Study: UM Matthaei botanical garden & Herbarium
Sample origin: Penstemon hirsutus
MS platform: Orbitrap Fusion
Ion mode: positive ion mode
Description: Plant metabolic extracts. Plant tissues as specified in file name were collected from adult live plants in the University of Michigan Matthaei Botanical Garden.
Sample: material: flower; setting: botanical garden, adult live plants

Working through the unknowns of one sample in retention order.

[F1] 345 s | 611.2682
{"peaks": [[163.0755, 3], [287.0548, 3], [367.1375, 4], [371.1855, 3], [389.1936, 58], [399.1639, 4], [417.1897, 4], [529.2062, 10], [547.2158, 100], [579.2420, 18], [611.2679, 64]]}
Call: C28H44NaO13+; most likely C28H44O13 as [M+Na]+. No structure assigned. Estimated probability 0.80.
Fragment ions: 611.2679 precursor; 579.2420 C27H40NaO12+ loss of CH4O; 389.1936 C20H30NaO6+

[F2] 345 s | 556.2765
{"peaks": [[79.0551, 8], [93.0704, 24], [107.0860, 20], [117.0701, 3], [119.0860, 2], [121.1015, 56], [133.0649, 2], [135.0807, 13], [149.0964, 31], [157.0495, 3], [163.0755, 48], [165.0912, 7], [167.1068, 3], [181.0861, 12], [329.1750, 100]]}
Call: Best ion formula, uncertain: C27H42NO11+. Another ion of the same compound would help confirm this. Estimated probability 0.78.
Fragment ions: 329.1750 C20H25O4+; 181.0861 C10H13O3+; 165.0912 C10H13O2+; 163.0755 C10H11O2+; 149.0964 C10H13O+; 135.0807 C9H11O+; 121.1015 C9H13+; 107.0860 C8H11+; 93.0704 C7H9+; 79.0551 C6H7+

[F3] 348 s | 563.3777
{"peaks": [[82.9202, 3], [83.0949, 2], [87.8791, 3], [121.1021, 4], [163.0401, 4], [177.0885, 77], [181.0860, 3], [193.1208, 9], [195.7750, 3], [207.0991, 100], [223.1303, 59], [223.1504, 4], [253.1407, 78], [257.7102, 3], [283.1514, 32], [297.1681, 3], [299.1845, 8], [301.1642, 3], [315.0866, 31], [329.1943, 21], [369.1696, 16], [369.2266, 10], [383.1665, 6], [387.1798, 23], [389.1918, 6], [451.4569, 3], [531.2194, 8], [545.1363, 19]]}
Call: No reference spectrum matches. Tentative formulas, best first: C27H56NaO10+, score 0.10.

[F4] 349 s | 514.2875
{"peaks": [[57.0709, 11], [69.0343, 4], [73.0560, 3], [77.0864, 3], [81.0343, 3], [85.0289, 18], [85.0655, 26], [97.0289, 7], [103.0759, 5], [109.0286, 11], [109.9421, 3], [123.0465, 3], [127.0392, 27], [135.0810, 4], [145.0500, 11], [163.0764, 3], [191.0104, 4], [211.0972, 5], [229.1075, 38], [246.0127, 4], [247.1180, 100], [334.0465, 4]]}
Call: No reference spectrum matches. Tentative formulas, best first: C22H44NO12+, score 0.29. By mass alone: 127.0392 C6H7O3+, 109.0286 C6H5O2+, 97.0289 C5H5O2+, 85.0655 C5H9O+, 85.0289 C4H5O2+.

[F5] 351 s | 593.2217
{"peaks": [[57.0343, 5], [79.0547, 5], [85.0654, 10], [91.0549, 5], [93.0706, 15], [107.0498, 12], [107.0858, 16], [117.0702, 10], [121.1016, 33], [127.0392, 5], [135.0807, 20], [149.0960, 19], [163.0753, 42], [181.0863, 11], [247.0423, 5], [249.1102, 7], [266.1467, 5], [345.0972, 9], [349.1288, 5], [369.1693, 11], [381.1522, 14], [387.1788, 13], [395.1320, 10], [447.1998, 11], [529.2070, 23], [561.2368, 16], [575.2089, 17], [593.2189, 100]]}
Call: Best ion formula, uncertain: C27H38NaO13+. Another ion of the same compound would help confirm this. Estimated probability 0.65.
Fragment ions: 593.2189 precursor; 575.2089 C27H36NaO12+ loss of H2O; 529.2070 C26H34NaO10+ loss of CH2O2 + H2O; 447.1998 C22H32NaO8+ loss of C5H6O5; 395.1320 C17H24NaO9+ loss of C10H14O4; 387.1788 C20H28NaO6+; 381.1522 C17H26NaO8+; 349.1288 C18H21O7+; 345.0972 C18H17O7+; 249.1102 C12H18NaO4+; 247.0423 C7H12NaO8+; 181.0863 C10H13O3+; 163.0753 C10H11O2+; 149.0960 C10H13O+; 135.0807 C9H11O+; 127.0392 C6H7O3+; 121.1016 C9H13+; 117.0702 C9H9+; 107.0858 C8H11+; 107.0498 C7H7O+; 93.0706 C7H9+; 91.0549 C7H7+; 85.0654 C5H9O+; 79.0547 C6H7+; 57.0343 C3H5O+

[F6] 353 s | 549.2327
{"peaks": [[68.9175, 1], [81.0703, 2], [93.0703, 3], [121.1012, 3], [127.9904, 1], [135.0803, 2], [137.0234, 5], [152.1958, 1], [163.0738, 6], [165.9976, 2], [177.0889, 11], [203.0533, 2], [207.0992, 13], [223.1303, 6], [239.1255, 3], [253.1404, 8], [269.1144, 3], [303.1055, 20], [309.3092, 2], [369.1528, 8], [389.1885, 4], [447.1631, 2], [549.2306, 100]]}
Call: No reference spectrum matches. No confident formula. By mass alone: 121.1012 C9H13+, 93.0703 C7H9+, 81.0703 C6H9+.

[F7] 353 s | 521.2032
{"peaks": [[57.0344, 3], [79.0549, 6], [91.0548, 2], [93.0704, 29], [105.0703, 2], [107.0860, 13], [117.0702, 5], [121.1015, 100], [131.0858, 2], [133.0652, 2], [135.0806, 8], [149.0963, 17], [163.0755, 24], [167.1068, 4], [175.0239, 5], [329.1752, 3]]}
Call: Best ion formula, uncertain: C26H33O11+. Estimated probability 0.80.
Fragment ions: 175.0239 C6H7O6+; 163.0755 C10H11O2+; 149.0963 C10H13O+; 135.0806 C9H11O+; 121.1015 C9H13+; 117.0702 C9H9+; 107.0860 C8H11+; 93.0704 C7H9+; 79.0549 C6H7+

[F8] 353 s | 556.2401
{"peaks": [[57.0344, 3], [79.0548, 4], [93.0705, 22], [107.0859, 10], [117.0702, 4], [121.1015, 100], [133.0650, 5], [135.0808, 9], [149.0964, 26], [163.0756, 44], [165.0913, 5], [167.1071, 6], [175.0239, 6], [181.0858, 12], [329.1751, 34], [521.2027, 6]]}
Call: Best ion formula, uncertain: C26H38NO12+. Estimated probability 0.69.
Ranked candidates for C26H34O12 [M+NH4]+: cypellocarpin B, CC1(O)CC(=O)c2c(O)cc(OC3OC(COC(=O)C4=CCC(C(C)(C)O)CC4)C(O)C(O)C3O)cc2O1: 0.29; not listed: 0.71
Fragment ions: 521.2027 C26H33O11+ loss of H2O + NH3; 329.1751 C20H25O4+; 181.0858 C10H13O3+; 175.0239 C6H7O6+; 167.1071 C10H15O2+; 165.0913 C10H13O2+; 163.0756 C10H11O2+; 149.0964 C10H13O+; 135.0808 C9H11O+; 133.0650 C9H9O+; 121.1015 C9H13+; 117.0702 C9H9+; 107.0859 C8H11+; 93.0705 C7H9+

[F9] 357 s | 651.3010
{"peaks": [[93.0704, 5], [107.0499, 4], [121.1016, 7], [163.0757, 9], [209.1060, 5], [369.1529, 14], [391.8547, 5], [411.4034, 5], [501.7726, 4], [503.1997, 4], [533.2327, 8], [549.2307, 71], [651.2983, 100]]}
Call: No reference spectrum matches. No confident formula. By mass alone: 121.1016 C9H13+, 107.0499 C7H7O+, 93.0704 C7H9+.

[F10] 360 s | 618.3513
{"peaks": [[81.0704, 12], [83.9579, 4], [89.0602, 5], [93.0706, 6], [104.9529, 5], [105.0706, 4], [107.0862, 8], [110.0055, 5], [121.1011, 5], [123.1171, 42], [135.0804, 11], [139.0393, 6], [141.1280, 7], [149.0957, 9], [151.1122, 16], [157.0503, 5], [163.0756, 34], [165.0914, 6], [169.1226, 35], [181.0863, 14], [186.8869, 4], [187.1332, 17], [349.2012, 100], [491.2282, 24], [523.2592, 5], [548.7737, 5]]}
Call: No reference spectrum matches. No confident formula. By mass alone: 151.1122 C10H15O+, 141.1280 C9H17O+, 139.0393 C7H7O3+, 123.1171 C9H15+, 107.0862 C8H11+, 93.0706 C7H9+, 89.0602 C4H9O2+, 81.0704 C6H9+.

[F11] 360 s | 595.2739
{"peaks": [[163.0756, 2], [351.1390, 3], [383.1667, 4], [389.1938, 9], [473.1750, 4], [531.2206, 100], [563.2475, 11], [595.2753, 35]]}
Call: Best ion formula, uncertain: C28H44NaO12+. This scan alone may not settle the call. Estimated probability 0.76.
Fragment ions: 595.2753 precursor; 563.2475 C27H40NaO11+ loss of CH4O; 389.1938 C20H30NaO6+; 383.1667 C17H28NaO8+

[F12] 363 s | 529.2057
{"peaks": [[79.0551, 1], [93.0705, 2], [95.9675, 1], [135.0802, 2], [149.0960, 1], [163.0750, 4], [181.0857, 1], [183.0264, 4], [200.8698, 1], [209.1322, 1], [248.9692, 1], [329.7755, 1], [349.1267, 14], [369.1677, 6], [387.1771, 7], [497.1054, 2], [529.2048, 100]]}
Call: C26H34NaO10+; most likely C26H34O10 as [M+Na]+. No structure assigned. Class: Prenol lipids. Estimated probability 0.87.
Fragment ions: 529.2048 precursor; 387.1771 C20H28NaO6+ loss of C6H6O4; 369.1677 C20H26NaO5+ loss of C6H8O5; 349.1267 C16H22NaO7+ loss of C10H12O3; 209.1322 C16H17+; 183.0264 C6H8NaO5+; 181.0857 C10H13O3+; 163.0750 C10H11O2+; 149.0960 C10H13O+; 135.0802 C9H11O+; 93.0705 C7H9+; 79.0551 C6H7+

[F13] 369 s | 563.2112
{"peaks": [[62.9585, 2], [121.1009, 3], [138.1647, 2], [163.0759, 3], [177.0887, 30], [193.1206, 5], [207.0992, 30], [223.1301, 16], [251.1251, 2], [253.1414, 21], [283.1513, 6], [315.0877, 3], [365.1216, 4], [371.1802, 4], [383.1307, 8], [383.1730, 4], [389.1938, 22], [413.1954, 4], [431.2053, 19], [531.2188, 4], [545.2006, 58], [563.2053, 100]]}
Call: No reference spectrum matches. Tentative formulas, best first: C26H36NaO12+, score 0.48; C27H32N4NaO8+, score 0.20. Precursor loses H2O to 545.2006. By mass alone: 121.1009 C9H13+.

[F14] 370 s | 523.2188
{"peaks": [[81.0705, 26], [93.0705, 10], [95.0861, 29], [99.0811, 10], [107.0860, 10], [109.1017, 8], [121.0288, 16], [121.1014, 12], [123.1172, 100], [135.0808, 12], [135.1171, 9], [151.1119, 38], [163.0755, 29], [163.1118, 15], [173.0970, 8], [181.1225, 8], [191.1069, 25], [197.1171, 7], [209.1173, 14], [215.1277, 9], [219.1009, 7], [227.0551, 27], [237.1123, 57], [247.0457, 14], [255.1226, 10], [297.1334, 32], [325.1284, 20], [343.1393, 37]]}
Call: Best ion formula, uncertain: C26H35O11+. Estimated probability 0.86.
Fragment ions: 343.1393 C16H23O8+ loss of C10H12O3; 325.1284 C16H21O7+ loss of C10H14O4; 297.1334 C15H21O6+; 255.1226 C13H19O5+; 247.0457 C9H11O8+; 237.1123 C13H17O4+; 227.0551 C10H11O6+; 219.1009 C13H15O3+; 215.1277 C11H19O4+; 209.1173 C12H17O3+; 197.1171 C11H17O3+; 191.1069 C12H15O2+; 181.1225 C11H17O2+; 173.0970 C12H13O+; 163.1118 C11H15O+; 163.0755 C10H11O2+; 151.1119 C10H15O+; 135.1171 C10H15+; 135.0808 C9H11O+; 123.1172 C9H15+; 121.1014 C9H13+; 121.0288 C7H5O2+; 109.1017 C8H13+; 107.0860 C8H11+; 99.0811 C6H11O+; 95.0861 C7H11+; 93.0705 C7H9+; 81.0705 C6H9+

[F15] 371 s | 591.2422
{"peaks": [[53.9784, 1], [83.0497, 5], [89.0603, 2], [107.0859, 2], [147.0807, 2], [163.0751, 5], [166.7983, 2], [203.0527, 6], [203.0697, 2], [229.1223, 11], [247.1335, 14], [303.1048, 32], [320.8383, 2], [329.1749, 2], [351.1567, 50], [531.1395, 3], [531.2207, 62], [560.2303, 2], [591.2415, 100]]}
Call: Best ion formula, uncertain: C28H40NaO12+. Estimated probability 0.81.
Fragment ions: 591.2415 precursor; 531.2207 C26H36NaO10+ loss of C2H4O2; 351.1567 C20H24NaO4+; 303.1048 C11H20NaO8+; 247.1335 C15H19O3+; 229.1223 C15H17O2+; 203.0527 C6H12NaO6+; 163.0751 C10H11O2+; 83.0497 C5H7O+

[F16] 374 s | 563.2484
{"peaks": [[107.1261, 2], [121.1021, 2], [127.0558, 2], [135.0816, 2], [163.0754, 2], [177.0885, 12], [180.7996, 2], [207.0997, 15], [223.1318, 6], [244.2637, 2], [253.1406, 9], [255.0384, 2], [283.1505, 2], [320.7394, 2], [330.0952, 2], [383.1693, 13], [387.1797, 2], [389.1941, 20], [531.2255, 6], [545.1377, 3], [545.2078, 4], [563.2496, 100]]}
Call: Ion formula C29H39O11+; adduct and structure open. This scan alone may not settle the call.

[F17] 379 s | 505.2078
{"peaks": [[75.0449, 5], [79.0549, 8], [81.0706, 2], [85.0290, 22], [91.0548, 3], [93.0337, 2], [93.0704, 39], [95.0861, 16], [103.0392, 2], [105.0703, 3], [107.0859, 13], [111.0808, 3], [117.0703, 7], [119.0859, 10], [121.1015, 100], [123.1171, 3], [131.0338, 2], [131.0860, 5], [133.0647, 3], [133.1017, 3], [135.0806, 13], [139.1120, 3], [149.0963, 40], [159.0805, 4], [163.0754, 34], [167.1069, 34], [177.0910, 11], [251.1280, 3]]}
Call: Best ion formula, uncertain: C26H33O10+. Estimated probability 0.51.
Fragment ions: 177.0910 C11H13O2+; 167.1069 C10H15O2+; 163.0754 C10H11O2+; 159.0805 C11H11O+; 149.0963 C10H13O+; 135.0806 C9H11O+; 131.0860 C10H11+; 121.1015 C9H13+; 119.0859 C9H11+; 117.0703 C9H9+; 107.0859 C8H11+; 95.0861 C7H11+; 93.0704 C7H9+; 85.0290 C4H5O2+; 79.0549 C6H7+; 75.0449 C3H7O2+

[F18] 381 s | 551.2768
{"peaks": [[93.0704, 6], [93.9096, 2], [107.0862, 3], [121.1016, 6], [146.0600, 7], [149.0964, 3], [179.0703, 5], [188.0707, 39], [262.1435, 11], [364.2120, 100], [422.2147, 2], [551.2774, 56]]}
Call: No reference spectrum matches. No confident formula. By mass alone: 121.1016 C9H13+, 93.0704 C7H9+.

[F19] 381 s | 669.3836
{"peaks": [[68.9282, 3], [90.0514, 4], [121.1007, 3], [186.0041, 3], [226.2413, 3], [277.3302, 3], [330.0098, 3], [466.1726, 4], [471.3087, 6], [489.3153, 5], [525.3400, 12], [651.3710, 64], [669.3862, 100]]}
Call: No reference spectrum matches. No confident formula.
